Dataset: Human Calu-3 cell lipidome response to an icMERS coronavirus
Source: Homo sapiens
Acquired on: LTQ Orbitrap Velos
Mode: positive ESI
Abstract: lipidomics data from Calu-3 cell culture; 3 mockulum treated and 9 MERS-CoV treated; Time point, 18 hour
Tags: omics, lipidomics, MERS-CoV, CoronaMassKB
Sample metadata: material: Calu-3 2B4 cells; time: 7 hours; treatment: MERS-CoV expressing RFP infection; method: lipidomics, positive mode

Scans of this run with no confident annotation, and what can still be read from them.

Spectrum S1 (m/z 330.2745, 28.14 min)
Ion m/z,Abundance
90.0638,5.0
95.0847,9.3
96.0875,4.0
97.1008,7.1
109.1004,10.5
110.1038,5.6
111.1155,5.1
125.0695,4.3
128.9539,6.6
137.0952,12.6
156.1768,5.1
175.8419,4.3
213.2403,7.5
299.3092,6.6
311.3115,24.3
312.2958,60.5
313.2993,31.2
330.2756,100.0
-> The ion is C20H37NNaO+. This ion alone may not settle the call.

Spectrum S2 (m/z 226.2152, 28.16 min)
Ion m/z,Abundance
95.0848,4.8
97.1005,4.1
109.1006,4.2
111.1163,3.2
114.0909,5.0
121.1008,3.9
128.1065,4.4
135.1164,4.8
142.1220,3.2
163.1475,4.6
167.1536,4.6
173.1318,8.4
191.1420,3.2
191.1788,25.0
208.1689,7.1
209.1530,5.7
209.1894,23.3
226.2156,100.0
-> A weak lead: FA 14:1 amide, C14H27NO, [M+H]+.
Assigned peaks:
  95.0848 C7H11+
  97.1005 C7H13+
  109.1006 C8H13+
  111.1163 C8H15+
  114.0909 C6H12NO+
  121.1008 C9H13+
  128.1065 C7H14NO+ (loss of C7H14)
  142.1220 C8H16NO+ (loss of C6H12)
  163.1475 C12H19+ (loss of C2H9NO)
  191.1788 C14H23+ (loss of H2O + NH3)
  209.1894 C14H25O+ (loss of NH3)
  226.2156 C14H28NO+ precursor

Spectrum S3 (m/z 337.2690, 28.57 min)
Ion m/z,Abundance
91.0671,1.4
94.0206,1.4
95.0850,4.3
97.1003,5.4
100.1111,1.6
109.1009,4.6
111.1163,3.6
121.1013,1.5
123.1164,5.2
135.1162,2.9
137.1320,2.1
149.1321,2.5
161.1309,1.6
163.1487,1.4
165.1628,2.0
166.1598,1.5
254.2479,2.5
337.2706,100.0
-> Ion formula probably C19H38NaO3+. This ion alone may not settle the call.
Assigned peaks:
  95.0850 C7H11+
  97.1003 C7H13+
  109.1009 C8H13+
  111.1163 C8H15+
  121.1013 C9H13+
  123.1164 C9H15+
  135.1162 C10H15+
  137.1320 C10H17+
  149.1321 C11H17+
  165.1628 C12H21+
  337.2706 C19H38NaO3+ precursor
